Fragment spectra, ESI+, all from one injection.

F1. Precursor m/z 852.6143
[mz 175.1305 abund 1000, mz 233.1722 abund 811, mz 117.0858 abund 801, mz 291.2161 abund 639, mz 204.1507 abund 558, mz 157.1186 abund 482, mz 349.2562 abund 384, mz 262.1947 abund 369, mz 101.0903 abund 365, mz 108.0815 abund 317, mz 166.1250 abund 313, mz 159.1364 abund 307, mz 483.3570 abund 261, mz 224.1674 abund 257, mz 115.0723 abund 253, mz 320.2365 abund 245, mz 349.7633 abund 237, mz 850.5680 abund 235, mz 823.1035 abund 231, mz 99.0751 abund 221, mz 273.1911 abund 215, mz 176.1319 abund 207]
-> Best ion formula, uncertain: C48H87NO9P+. Another ion of the same compound would help confirm this. It comes off at 6.5 min.
Annotated peaks: 108.0815 = C7H10N+; 159.1364 = C9H19O2+; 175.1305 = C9H19O3+; 233.1722 = C12H25O4+; 291.2161 = C15H31O5+; 349.2562 = C18H37O6+; 483.3570 = C28H52O4P+

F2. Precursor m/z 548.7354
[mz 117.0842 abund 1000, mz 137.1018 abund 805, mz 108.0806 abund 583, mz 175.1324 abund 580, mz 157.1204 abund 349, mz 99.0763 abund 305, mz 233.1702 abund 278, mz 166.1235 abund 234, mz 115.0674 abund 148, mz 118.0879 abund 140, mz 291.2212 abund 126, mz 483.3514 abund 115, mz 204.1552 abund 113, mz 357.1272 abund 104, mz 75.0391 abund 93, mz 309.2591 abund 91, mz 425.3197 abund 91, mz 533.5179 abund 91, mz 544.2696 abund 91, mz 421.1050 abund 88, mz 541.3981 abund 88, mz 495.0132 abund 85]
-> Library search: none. No confident formula. Low-mass fragments fit 166.1235 C10H16NO+, 108.0806 C7H10N+. It comes off at 6.5 min.

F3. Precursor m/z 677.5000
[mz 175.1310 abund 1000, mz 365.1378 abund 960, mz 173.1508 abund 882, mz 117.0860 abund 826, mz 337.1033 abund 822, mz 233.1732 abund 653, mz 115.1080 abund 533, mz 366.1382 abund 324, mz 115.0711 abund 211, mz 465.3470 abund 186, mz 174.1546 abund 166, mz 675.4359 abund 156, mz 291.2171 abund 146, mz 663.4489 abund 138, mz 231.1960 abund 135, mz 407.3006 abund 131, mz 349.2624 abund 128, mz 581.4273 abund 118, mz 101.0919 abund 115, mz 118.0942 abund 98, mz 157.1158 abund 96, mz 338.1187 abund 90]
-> Best ion formula, uncertain: C37H70N2NaO7+. A better scan would help confirm this. It comes off at 6.6 min.

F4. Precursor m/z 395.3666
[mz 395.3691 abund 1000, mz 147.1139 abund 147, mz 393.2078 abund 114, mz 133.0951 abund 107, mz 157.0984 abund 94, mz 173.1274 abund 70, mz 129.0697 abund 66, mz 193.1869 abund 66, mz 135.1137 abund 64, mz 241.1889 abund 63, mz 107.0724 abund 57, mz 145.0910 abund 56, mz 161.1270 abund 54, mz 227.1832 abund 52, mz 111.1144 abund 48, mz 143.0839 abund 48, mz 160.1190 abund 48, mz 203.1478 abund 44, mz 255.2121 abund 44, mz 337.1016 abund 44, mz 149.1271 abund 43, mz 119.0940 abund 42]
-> Best ion formula, uncertain: C29H47+. A better scan would help confirm this. It comes off at 6.7 min.

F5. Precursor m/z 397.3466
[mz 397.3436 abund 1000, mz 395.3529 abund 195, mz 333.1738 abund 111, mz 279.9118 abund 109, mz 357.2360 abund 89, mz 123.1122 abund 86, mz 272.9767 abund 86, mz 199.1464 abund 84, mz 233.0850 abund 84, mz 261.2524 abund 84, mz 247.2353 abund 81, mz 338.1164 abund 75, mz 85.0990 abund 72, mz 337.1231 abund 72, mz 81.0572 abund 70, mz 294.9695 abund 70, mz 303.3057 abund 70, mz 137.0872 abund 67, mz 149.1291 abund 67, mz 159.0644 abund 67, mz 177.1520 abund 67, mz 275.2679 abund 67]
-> Best ion formula, uncertain: C28H45O+. A better scan would help confirm this. It comes off at 6.8 min.

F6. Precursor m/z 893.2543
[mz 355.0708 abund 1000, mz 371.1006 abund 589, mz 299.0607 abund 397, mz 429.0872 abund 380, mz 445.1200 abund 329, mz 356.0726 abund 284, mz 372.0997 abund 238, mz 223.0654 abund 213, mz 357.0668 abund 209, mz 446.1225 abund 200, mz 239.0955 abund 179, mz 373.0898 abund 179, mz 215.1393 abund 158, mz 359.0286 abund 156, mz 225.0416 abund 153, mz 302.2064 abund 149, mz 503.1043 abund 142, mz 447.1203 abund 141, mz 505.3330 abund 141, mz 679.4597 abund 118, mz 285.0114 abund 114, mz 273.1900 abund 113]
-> Likely siloxane background ion. A better scan would help confirm this. It comes off at 6.8 min.

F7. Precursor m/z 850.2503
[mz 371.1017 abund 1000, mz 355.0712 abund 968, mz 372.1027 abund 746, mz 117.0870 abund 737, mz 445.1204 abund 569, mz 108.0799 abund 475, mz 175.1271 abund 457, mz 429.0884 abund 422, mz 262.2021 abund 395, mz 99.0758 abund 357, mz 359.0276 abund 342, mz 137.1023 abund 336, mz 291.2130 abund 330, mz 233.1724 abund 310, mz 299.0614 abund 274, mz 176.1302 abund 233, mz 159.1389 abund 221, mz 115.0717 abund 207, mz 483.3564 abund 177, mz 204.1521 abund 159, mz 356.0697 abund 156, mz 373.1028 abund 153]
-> Likely siloxane background ion. A better scan would help confirm this. It comes off at 6.8 min.

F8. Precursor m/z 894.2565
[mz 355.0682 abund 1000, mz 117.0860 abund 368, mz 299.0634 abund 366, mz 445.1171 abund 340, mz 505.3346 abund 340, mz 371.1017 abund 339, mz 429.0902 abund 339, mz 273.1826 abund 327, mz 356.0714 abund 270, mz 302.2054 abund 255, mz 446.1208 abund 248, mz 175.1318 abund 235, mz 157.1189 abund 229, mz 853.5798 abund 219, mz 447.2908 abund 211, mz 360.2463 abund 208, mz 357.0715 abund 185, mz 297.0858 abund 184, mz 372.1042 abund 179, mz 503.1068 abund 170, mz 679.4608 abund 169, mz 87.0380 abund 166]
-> Likely siloxane background ion. A better scan would help confirm this. It comes off at 6.8 min.

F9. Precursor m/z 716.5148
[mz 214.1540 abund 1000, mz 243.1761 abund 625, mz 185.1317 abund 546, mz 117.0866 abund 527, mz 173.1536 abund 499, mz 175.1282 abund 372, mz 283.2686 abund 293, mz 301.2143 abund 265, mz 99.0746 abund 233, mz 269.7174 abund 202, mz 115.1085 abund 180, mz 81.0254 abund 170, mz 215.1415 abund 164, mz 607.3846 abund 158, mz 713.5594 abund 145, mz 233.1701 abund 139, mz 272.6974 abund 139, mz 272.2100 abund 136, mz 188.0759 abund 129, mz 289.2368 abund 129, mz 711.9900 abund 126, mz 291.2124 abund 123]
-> Best ion formula, uncertain: C35H74NO13+. The call may need more than this one scan. It comes off at 6.9 min.

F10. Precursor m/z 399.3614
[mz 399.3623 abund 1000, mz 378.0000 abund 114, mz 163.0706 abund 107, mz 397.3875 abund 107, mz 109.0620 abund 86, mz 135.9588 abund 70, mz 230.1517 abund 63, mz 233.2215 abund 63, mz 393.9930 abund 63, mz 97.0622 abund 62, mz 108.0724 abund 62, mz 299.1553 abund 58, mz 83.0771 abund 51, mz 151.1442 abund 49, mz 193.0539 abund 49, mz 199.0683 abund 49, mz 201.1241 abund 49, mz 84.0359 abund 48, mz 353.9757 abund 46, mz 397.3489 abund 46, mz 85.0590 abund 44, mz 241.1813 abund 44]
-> Best ion formula, uncertain: C28H47O+. A better scan would help confirm this. It comes off at 7.0 min.

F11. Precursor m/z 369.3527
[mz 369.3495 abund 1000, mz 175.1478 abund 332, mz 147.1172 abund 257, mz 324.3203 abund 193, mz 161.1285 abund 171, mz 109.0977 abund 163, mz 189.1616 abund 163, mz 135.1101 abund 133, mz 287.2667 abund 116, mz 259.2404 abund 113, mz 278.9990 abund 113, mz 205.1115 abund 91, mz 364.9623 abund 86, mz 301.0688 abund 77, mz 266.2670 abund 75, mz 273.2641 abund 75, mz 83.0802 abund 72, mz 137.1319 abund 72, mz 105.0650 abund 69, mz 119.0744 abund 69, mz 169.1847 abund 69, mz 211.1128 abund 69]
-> Composition C27H45+; not identified further. A better scan would help confirm this. It comes off at 7.0 min.

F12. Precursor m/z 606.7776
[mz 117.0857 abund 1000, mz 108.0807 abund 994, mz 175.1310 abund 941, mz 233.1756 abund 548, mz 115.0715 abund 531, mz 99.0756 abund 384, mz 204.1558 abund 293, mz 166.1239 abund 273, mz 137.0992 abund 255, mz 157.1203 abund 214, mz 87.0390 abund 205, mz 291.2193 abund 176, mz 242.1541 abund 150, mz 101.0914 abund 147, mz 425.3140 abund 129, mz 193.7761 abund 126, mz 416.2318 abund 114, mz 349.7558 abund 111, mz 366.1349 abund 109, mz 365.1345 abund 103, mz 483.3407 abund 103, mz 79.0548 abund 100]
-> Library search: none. No confident formula. Low-mass fragments fit 108.0807 C7H10N+, 79.0548 C6H7+. It comes off at 7.1 min.

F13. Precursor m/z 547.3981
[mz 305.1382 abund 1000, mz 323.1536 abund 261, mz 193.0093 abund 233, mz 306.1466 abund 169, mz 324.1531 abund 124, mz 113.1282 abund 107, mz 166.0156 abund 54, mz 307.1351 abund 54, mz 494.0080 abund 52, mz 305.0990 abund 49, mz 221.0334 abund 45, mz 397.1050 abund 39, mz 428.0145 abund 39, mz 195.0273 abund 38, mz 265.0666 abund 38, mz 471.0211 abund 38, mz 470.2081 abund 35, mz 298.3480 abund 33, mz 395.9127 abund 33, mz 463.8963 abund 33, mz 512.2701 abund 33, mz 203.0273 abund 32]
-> Likely formula C33H54O6 ([M+H]+, ion C33H55O6+). A better scan would help confirm this. It comes off at 7.2 min.
Chance of each structure for C33H54O6 [M+H]+: Tris(2-ethylhexyl)trimellitate, CCCCC(CC)COC(=O)c1ccc(C(=O)OCC(CC)CCCC)c(C(=O)OCC(CC)CCCC)c1 17%; trioctyl benzene-1,2,4-tricarboxylate, CCCCCCCCOC(=O)c1ccc(C(=O)OCCCCCCCC)c(C(=O)OCCCCCCCC)c1 13%; not listed 70%
Annotated peaks: 305.1382 = C17H21O5+

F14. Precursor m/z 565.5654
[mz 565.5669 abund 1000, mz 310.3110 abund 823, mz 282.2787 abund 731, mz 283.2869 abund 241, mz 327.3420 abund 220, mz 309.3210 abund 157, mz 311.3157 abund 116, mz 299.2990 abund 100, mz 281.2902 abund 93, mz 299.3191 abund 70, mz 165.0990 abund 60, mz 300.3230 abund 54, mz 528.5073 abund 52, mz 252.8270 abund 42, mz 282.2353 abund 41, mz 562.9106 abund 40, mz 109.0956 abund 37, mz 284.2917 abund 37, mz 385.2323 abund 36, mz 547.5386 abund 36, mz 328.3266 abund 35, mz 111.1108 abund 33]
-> Likely N-[2-(hexadecanoylamino)ethyl]octadecanamide, CCCCCCCCCCCCCCCCCC(=O)NCCNC(=O)CCCCCCCCCCCCCCC or a close isomer (C36H72N2O2, [M+H]+). It comes off at 7.3 min.
Chance of each structure for C36H72N2O2 [M+H]+: N-[2-(hexadecanoylamino)ethyl]octadecanamide, CCCCCCCCCCCCCCCCCC(=O)NCCNC(=O)CCCCCCCCCCCCCCC 71%; not listed 29%
Annotated peaks: 282.2787 = C18H36NO+; 300.3230 = C19H42NO+; 310.3110 = C20H40NO+; 565.5669 = precursor

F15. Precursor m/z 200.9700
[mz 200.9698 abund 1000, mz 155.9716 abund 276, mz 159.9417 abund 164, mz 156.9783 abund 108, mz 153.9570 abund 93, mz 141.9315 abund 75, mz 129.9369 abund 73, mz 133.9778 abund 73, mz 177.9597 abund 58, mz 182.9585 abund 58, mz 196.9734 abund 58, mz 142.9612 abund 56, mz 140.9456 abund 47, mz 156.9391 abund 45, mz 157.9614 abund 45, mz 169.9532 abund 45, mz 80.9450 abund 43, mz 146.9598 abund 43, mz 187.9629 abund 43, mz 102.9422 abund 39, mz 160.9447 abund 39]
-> Likely inorganic or metal-containing ion. A better scan would help confirm this. It comes off at 7.5 min.

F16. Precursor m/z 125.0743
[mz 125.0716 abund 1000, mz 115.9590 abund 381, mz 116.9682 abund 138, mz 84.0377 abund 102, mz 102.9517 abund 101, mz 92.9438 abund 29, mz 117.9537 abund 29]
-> Likely inorganic or metal-containing ion. It comes off at 7.5 min.

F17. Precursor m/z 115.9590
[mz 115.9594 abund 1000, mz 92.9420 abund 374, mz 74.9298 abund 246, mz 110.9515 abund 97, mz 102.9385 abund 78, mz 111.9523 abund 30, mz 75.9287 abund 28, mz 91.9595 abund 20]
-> Likely inorganic or metal-containing ion. It comes off at 7.5 min.

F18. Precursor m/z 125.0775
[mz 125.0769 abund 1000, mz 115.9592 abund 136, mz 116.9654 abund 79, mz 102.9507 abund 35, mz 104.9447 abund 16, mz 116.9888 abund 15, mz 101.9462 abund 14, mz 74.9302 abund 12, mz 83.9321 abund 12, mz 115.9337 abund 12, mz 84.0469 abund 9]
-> Likely inorganic or metal-containing ion. It comes off at 7.5 min.

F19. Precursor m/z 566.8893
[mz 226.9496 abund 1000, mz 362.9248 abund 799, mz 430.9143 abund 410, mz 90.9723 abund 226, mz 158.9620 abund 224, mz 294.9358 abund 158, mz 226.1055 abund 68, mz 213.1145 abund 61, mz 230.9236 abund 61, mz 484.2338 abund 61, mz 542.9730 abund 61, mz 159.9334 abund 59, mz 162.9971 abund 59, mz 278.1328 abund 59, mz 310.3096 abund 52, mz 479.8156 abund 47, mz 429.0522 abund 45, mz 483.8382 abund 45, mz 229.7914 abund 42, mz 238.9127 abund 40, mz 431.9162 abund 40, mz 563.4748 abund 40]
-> Likely inorganic or metal-containing ion. It comes off at 7.5 min.

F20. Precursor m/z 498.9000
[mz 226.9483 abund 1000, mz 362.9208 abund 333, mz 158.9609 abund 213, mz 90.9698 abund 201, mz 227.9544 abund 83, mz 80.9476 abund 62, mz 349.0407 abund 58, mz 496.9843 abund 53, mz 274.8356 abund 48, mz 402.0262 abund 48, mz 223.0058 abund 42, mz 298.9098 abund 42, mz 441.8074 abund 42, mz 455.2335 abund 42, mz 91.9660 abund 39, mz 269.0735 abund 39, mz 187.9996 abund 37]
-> Likely inorganic or metal-containing ion. It comes off at 7.5 min.

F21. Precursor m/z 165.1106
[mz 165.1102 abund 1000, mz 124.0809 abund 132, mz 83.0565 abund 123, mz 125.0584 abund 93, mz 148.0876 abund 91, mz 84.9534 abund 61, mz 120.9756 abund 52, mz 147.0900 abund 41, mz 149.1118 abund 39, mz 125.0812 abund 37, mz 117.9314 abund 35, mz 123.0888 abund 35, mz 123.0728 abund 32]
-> Best ion formula, uncertain: C6H14N4Na+. The call may need more than this one scan. It comes off at 7.5 min.

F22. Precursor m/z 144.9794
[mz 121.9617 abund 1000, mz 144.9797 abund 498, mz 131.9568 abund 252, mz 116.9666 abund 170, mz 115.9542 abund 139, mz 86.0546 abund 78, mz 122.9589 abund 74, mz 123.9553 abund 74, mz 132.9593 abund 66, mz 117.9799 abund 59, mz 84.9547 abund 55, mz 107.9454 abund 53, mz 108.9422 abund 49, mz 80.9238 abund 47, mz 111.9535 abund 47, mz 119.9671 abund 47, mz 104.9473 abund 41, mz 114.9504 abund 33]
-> Likely inorganic or metal-containing ion. A better scan would help confirm this. It comes off at 7.5 min.

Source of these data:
Source: Homo sapiens
Instrument: maXis
This injection: material: skin; clinical group: healthy
Title: DrugMetabolism
Keywords: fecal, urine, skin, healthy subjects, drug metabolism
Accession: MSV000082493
